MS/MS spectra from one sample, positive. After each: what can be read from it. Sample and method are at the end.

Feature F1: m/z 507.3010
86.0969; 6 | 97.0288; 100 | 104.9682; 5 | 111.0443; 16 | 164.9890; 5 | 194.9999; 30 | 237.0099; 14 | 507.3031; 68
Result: Low-mass fragments fit 111.0443 C6H7O2+, 97.0288 C5H5O2+, 86.0969 C5H12N+. RT 617 s.

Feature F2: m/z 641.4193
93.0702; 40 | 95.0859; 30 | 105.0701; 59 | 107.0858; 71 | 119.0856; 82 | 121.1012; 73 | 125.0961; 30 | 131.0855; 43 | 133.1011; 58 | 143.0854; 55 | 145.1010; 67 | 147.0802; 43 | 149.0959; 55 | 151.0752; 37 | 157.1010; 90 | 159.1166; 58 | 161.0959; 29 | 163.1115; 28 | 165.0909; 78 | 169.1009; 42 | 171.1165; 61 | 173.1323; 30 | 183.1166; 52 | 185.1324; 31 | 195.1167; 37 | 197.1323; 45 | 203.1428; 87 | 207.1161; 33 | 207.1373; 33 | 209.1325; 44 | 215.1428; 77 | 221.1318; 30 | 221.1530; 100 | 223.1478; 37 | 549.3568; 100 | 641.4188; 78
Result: Ion formula C42H57O5+; adduct and structure open. Estimated probability 0.95. RT 618 s.
Peak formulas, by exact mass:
93.0702 = C7H9+
95.0859 = C7H11+
105.0701 = C8H9+
107.0858 = C8H11+
119.0856 = C9H11+
121.1012 = C9H13+
125.0961 = C8H13O+
131.0855 = C10H11+
133.1011 = C10H13+
143.0854 = C11H11+
145.1010 = C11H13+
147.0802 = C10H11O+
149.0959 = C10H13O+
151.0752 = C9H11O2+
157.1010 = C12H13+
159.1166 = C12H15+
161.0959 = C11H13O+
163.1115 = C11H15O+
165.0909 = C10H13O2+
169.1009 = C13H13+
171.1165 = C13H15+
173.1323 = C13H17+
183.1166 = C14H15+
185.1324 = C14H17+
195.1167 = C15H15+
197.1323 = C15H17+
203.1428 = C14H19O+
207.1161 = C16H15+
207.1373 = C13H19O2+
209.1325 = C16H17+
215.1428 = C15H19O+
221.1318 = C17H17+
221.1530 = C14H21O2+
223.1478 = C17H19+
549.3568 = C35H49O5+ (C7H8 lost)
641.4188 = precursor
Structure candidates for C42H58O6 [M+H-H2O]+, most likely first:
Fucoxanthin, CC(=O)OC1CC(C)(C)C(=C=CC(C)=CC=CC(C)=CC=CC=C(C)C=CC=C(C)C(=O)CC23OC2(C)CC(O)CC3(C)C)C(C)(O)C1 (23%)
none of these (77%)

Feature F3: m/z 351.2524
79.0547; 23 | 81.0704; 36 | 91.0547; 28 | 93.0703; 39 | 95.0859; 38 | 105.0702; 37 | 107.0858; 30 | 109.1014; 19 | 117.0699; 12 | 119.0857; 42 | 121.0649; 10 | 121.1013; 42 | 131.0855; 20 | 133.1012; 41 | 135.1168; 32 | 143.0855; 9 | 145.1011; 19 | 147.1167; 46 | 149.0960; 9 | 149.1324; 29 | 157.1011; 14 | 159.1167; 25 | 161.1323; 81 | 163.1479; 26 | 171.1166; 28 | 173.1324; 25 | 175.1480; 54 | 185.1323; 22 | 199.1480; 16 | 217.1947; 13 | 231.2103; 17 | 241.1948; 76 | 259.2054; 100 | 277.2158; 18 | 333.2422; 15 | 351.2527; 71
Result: Likely the lipid MG 18:4 (C21H34O4, [M+H]+). Estimated probability 0.72. RT 622 s.
Peak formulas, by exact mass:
79.0547 = C6H7+
81.0704 = C6H9+
91.0547 = C7H7+
93.0703 = C7H9+
95.0859 = C7H11+
105.0702 = C8H9+
107.0858 = C8H11+
109.1014 = C8H13+
117.0699 = C9H9+
119.0857 = C9H11+
121.0649 = C8H9O+
121.1013 = C9H13+
131.0855 = C10H11+
133.1012 = C10H13+
135.1168 = C10H15+
143.0855 = C11H11+
145.1011 = C11H13+
147.1167 = C11H15+
149.0960 = C10H13O+
149.1324 = C11H17+
157.1011 = C12H13+
159.1167 = C12H15+
161.1323 = C12H17+
163.1479 = C12H19+
171.1166 = C13H15+
173.1324 = C13H17+
175.1480 = C13H19+
185.1323 = C14H17+
217.1947 = C16H25+
231.2103 = C17H27+
241.1948 = C18H25+
259.2054 = C18H27O+ (C3H8O3 lost)
277.2158 = C18H29O2+ (C3H6O2 lost)
333.2422 = C21H33O3+ (H2O lost)
351.2527 = precursor

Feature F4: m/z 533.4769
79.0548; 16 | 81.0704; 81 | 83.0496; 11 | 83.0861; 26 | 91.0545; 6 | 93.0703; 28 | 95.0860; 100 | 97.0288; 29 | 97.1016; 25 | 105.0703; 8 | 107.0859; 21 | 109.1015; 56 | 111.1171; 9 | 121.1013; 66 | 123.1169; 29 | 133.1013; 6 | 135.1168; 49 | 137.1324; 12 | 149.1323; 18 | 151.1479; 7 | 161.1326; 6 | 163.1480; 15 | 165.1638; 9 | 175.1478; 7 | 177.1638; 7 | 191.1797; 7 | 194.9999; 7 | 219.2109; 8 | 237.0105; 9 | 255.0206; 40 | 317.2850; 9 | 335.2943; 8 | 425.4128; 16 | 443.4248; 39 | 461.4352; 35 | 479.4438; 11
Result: C31H65O6+; most likely C31H64O6 as [M+H]+. No structure assigned. Estimated probability 0.80. RT 610 s.
Peak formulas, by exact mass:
79.0548 = C6H7+
81.0704 = C6H9+
83.0496 = C5H7O+
83.0861 = C6H11+
91.0545 = C7H7+
93.0703 = C7H9+
95.0860 = C7H11+
97.0288 = C5H5O2+
97.1016 = C7H13+
105.0703 = C8H9+
107.0859 = C8H11+
109.1015 = C8H13+
111.1171 = C8H15+
121.1013 = C9H13+
123.1169 = C9H15+
133.1013 = C10H13+
135.1168 = C10H15+
137.1324 = C10H17+
149.1323 = C11H17+
151.1479 = C11H19+
161.1326 = C12H17+
163.1480 = C12H19+
165.1638 = C12H21+
175.1478 = C13H19+
177.1638 = C13H21+
191.1797 = C14H23+
219.2109 = C16H27+
443.4248 = C31H55O+ (H10O5 lost)
461.4352 = C31H57O2+ (H8O4 lost)

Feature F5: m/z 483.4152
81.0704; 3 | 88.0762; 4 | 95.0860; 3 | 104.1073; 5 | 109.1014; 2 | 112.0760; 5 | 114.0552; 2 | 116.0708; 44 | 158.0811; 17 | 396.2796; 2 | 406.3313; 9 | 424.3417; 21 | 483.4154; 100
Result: Tentative composition C28H55N2O4+. Estimated probability 0.70. RT 615 s.
Peak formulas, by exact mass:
81.0704 = C6H9+
88.0762 = C4H10NO+
95.0860 = C7H11+
104.1073 = C5H14NO+
109.1014 = C8H13+
112.0760 = C6H10NO+
114.0552 = C5H8NO2+
116.0708 = C5H10NO2+
158.0811 = C7H12NO3+
406.3313 = C25H44NO3+ (C3H11NO lost)
424.3417 = C25H46NO4+ (C3H9N lost)
483.4154 = precursor

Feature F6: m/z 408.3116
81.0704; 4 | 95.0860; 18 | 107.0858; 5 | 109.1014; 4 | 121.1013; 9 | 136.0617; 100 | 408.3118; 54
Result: C25H38N5+; most likely C25H37N5 as [M+H]+. No structure assigned. Estimated probability 0.87. RT 618 s.
Peak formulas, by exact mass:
81.0704 = C6H9+
95.0860 = C7H11+
107.0858 = C8H11+
109.1014 = C8H13+
121.1013 = C9H13+
136.0617 = C5H6N5+
408.3118 = precursor
Structure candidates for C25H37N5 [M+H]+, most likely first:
C=C1CCC2C(C)(C)CCCC2(C)C1CCC(C)=CCn1cnc2ncnc(N)c21 (in silico) (7%)
CC(C)=CCCC(C)=CCCC(C)=CCCC(C)=CCn1cnc2ncnc(N)c21 (5%)
CC(=CCn1cnc2ncnc(N)c21)CCC1(C)C(C)CCC2(C)C(C)=CCCC21 (in silico) (4%)
CC(=CCn1cnc2ncnc(N)c21)CCC1(C)C2=CCCC(C)(C)C2CCC1C (in silico) (3%)
none of these (81%)

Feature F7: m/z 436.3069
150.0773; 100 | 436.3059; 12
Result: Tentative composition C26H38N5O+. Class: Prenol lipids. Estimated probability 0.53. RT 617 s.
Peak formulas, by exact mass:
150.0773 = C6H8N5+
436.3059 = precursor
Structure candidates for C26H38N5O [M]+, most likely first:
CC(=CCn1c[n+](C)c2ncnc(N)c21)CCC1(C)C(C)CCC2(C=O)C(C)=CCCC21 (28%)
CC(=CCn1c[n+](C)c2ncnc(N)c21)CCC1(C)C(C)CCC2(C)C(C)=CC(=O)CC21 (5%)
none of these (67%)

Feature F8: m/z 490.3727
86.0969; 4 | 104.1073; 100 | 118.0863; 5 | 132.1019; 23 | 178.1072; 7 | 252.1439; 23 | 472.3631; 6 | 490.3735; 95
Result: [M+H]+ of C26H51NO7; probably LDGCC 16:0, CCCCCCCCCCCCCCCC(=O)OCC(O)COC(OCC[N+](C)(C)C)C(=O)[O-] or a near isomer. Estimated probability 0.82. RT 618 s.
Peak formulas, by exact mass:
86.0969 = C5H12N+
104.1073 = C5H14NO+
118.0863 = C5H12NO2+
132.1019 = C6H14NO2+
178.1072 = C7H16NO4+
252.1439 = C10H22NO6+
472.3631 = C26H50NO6+ (H2O lost)
490.3735 = precursor
Structure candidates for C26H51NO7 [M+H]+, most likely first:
LDGCC 16:0, CCCCCCCCCCCCCCCC(=O)OCC(O)COC(OCC[N+](C)(C)C)C(=O)[O-] (36%)
none of these (64%)

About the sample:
Source given for the study: environmental samples
Instrument: Q Exactive
Preparation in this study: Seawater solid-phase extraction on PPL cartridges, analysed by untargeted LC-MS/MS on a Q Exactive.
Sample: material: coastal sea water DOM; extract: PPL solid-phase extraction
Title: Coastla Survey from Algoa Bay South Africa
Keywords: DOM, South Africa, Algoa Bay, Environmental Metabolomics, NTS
